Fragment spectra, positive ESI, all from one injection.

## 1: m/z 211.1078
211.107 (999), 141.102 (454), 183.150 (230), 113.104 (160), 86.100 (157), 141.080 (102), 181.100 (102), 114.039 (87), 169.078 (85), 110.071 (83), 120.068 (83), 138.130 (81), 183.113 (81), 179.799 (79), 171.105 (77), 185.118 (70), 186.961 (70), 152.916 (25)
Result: Tentative composition C10H15N2O3+. A better scan would help confirm this. RT 77 s.

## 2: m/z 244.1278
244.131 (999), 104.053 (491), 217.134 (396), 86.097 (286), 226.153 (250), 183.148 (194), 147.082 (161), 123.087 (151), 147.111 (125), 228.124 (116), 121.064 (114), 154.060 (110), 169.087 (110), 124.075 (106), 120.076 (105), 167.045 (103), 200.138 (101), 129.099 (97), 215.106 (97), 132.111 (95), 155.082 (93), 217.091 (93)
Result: Losses from the precursor: CO2 to 200.138. By mass alone: 147.111 C6H15N2O2+, 132.111 C5H14N3O+, 86.097 C5H12N+. Formula: undetermined. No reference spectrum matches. RT 77 s.

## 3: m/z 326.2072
213.121 (999, C10H17N2O3+), 326.208 (867, precursor), 211.143 (559, C11H19N2O2+), 272.136 (312), 324.145 (140), 177.102 (135, C10H13N2O+), 212.139 (119, C10H18N3O2+), 261.125 (118), 184.156 (114), 183.150 (107, C10H19N2O+), 212.113 (107), 112.085 (102, C5H10N3+), 209.108 (99, C14H13N2+), 308.132 (94), 174.100 (88), 310.129 (87), 303.066 (82), 84.079 (79, C5H10N+), 210.095 (79), 214.121 (78, C14H16NO+), 245.113 (77), 316.170 (76)
Result: Tentative composition C16H28N3O4+. RT 78 s.
Chance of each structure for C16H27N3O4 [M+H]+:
  Ile-Pro-Pro, CCC(C)C(N)C(=O)N1CCCC1C(=O)N1CCCC1C(=O)O 0.38
  Leu-Pro-Pro, CC(C)CC(N)C(=O)N1CCCC1C(=O)N1CCCC1C(=O)O 0.14
  none of these 0.48

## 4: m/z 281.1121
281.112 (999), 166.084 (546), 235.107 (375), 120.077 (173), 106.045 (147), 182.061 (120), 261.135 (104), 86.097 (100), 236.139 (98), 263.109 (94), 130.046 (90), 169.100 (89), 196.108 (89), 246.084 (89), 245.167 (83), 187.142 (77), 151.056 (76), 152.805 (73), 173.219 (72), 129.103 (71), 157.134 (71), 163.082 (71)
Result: [M+H]+ of C13H16N2O5; a weak lead is Asp-Phe, NC(CC(=O)O)C(=O)NC(Cc1ccccc1)C(=O)O or something close to it. RT 78 s.

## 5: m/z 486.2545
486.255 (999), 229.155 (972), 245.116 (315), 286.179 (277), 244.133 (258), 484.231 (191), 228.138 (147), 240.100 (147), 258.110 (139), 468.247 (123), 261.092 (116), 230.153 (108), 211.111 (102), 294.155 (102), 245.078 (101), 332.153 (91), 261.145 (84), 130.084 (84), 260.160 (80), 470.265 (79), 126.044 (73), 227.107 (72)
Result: Losses from the precursor: H2O to 468.247. Formula: undetermined. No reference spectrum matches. RT 80 s.

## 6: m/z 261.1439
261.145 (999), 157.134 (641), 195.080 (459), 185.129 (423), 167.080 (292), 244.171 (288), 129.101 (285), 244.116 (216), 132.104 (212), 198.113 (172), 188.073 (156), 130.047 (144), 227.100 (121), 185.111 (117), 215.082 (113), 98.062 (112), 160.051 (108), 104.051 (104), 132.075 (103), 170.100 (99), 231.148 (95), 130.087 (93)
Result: Composition C11H21N2O5+; not identified further. A better scan would help confirm this. RT 80 s.

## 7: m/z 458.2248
230.113 (999, C9H16N3O4+), 244.129 (716, C10H18N3O4+), 215.138 (300, C10H19N2O3+), 458.222 (199, precursor), 245.127 (143), 456.269 (123), 229.152 (113, C11H21N2O3+), 211.104 (97, C5H15N4O5+), 228.138 (87, C15H18NO+), 231.116 (74), 213.086 (72, C9H13N2O4+), 216.141 (69), 229.124 (66, C15H17O2+), 185.165 (57, C10H21N2O+), 245.100 (54), 243.142 (43), 455.268 (43), 249.108 (42, C9H17N2O6+), 217.087 (38), 228.112 (38), 456.217 (38), 147.076 (36)
Result: Ion C19H32N5O8+, likely [M+H]+ of C19H31N5O8; structure open. RT 80 s.
Chance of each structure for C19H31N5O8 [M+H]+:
  CC(C)C(NC(=O)C(N)CCC(=O)O)C(=O)N1CCCC1C(=O)NC(CC(N)=O)C(=O)O (in silico) 0.16
  none of these 0.84

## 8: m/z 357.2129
242.150 (999, C11H20N3O3+), 357.213 (503, precursor), 243.152 (152), 86.097 (95, C5H12N+), 226.116 (72, C10H16N3O3+), 244.129 (71, C10H18N3O4+), 131.118 (58, C6H15N2O+), 227.097 (50), 214.157 (50, C15H20N+), 340.190 (45, C16H26N3O5+ (loss of NH3)), 225.126 (44), 227.174 (42, C12H23N2O2+), 155.082 (37), 199.181 (33), 116.071 (33), 209.091 (30)
Result: Tentative composition C16H29N4O5+. RT 81 s.
Chance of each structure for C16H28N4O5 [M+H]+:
  Leu-Gln-Pro, CC(C)CC(N)C(=O)NC(CCC(N)=O)C(=O)N1CCCC1C(=O)O 0.38
  Ile-Gln-Pro, CCC(C)C(N)C(=O)NC(CCC(N)=O)C(=O)N1CCCC1C(=O)O 0.10
  none of these 0.52

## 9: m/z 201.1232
201.123 (999, precursor), 173.130 (265, C8H17N2O2+ (loss of CO)), 155.084 (70), 128.108 (57, C7H14NO+ (loss of C2H3NO2)), 132.106 (37), 130.081 (35), 175.124 (31), 183.112 (29, C9H15N2O2+ (loss of H2O)), 157.055 (27), 157.116 (26), 160.067 (26), 127.040 (25, C6H7O3+ (loss of C3H10N2)), 153.104 (22), 174.128 (20), 114.040 (19), 86.099 (15)
Result: Ion C9H17N2O3+, likely [M+H]+ of C9H16N2O3; structure open. A better scan would help confirm this. RT 82 s.
Chance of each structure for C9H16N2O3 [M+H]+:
  CC(C)CC1N=C(O)C(CO)N=C1O 0.29
  Cyclo-(Ile-Ser), CCC(C)C1NC(=O)C(CO)NC1=O 0.14
  1,3-diethyl-6-(hydroxymethyl)piperazine-2,5-dione, CCC1NC(=O)C(CO)N(CC)C1=O 0.05
  none of these 0.52

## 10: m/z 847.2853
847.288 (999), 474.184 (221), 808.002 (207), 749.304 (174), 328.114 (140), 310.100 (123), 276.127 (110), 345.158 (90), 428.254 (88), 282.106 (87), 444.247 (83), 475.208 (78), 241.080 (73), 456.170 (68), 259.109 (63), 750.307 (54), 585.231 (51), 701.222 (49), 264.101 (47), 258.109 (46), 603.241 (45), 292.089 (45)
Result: Losses from the precursor: H3PO4 to 749.304, C6H10O4 to 701.222. Formula: undetermined. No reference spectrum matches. RT 82 s.

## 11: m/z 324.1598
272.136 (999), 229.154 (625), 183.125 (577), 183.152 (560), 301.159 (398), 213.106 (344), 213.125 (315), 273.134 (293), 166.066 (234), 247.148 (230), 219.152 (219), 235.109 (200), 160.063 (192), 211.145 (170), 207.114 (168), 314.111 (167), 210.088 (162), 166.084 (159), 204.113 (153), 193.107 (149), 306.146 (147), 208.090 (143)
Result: Formula: undetermined. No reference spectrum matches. RT 87 s.

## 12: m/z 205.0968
188.070 (999, C11H10NO2+ (loss of NH3)), 205.097 (264, precursor), 189.072 (154), 146.060 (106, C9H8NO+ (loss of C2H5NO)), 159.093 (58, C10H11N2+ tryptophan immonium), 144.082 (53, C10H10N+ (loss of CH3NO2))
Result: Likely Tryptophan, NC(Cc1c[nH]c2ccccc12)C(=O)O (C11H12N2O2, [M+H]+). RT 88 s.
Chance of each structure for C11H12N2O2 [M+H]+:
  Tryptophan, NC(Cc1c[nH]c2ccccc12)C(=O)O 0.82
  none of these 0.18

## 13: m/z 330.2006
217.119 (999, C9H17N2O4+), 330.198 (791, precursor), 227.174 (173, C12H23N2O2+), 215.140 (139, C10H19N2O3+), 314.171 (138, C14H24N3O5+ (loss of CH4)), 211.144 (133, C11H19N2O2+), 183.150 (113, C10H19N2O+), 215.103 (108, C9H15N2O4+), 187.106 (96, C8H15N2O3+), 312.196 (86), 201.118 (84), 169.092 (80), 233.108 (80), 244.169 (76), 212.113 (71), 314.203 (71), 243.135 (61, C11H19N2O4+ (loss of C4H9NO)), 234.099 (59), 285.173 (59), 328.196 (58), 102.056 (57, C4H8NO2+), 296.166 (56)
Result: Ion C15H28N3O5+, likely [M+H]+ of C15H27N3O5; structure open. A better scan would help confirm this. RT 88 s.
Chance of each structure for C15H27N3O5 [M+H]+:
  Ile-Pro-Thr, CCC(C)C(N)C(=O)N1CCCC1C(=O)NC(C(=O)O)C(C)O 0.14
  Leu-Pro-Thr, CC(C)CC(N)C(=O)N1CCCC1C(=O)NC(C(=O)O)C(C)O 0.05
  none of these 0.81

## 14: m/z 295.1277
295.129 (999, precursor), 166.087 (813, C9H12NO2+), 187.107 (798, C8H15N2O3+), 120.080 (567, C8H10N+), 293.157 (249), 110.071 (155), 201.096 (128), 166.058 (124), 285.126 (114), 171.069 (112), 247.115 (112), 278.103 (108, C14H16NO5+ (loss of NH3)), 167.089 (92), 188.113 (91), 244.170 (91), 293.110 (90), 202.073 (88), 219.161 (87), 185.057 (79, C7H9N2O4+), 102.056 (75, C4H8NO2+), 249.120 (70), 130.045 (68)
Result: [M+H]+ of C14H18N2O5; best candidate, uncertain: Glutamylphenylalanine, NC(CCC(=O)NC(Cc1ccccc1)C(=O)O)C(=O)O. RT 89 s.
Chance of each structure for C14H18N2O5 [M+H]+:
  Glutamylphenylalanine, NC(CCC(=O)NC(Cc1ccccc1)C(=O)O)C(=O)O 0.58
  none of these 0.42

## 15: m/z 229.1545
229.154 (999, precursor), 116.069 (436, C5H10NO2+), 211.106 (335), 86.095 (119, C5H12N+), 183.118 (68), 117.077 (44), 166.084 (38, C9H12NO2+ (loss of C2H9NO)), 212.113 (38), 169.095 (29), 132.103 (28, C6H14NO2+ (loss of C5H7NO)), 173.133 (28), 179.086 (28), 210.085 (27), 213.180 (27), 130.054 (27), 210.143 (27), 129.102 (26, C6H13N2O+), 165.105 (26), 221.091 (26), 175.131 (25, C9H19O3+ (loss of C2H2N2)), 212.063 (25), 130.125 (25)
Result: Tentative composition C11H21N2O3+. May be an in-source fragment. RT 94 s.

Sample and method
Organism or sample type: Staphylococcus haemolyticus
MS platform: maXis
Medium: Tryptic Soy Broth
Material: bacterial culture supernatant extract
Setting: healthy human skin isolate
Extract: methanol
Study: Staphylococcus healthy skin isolates
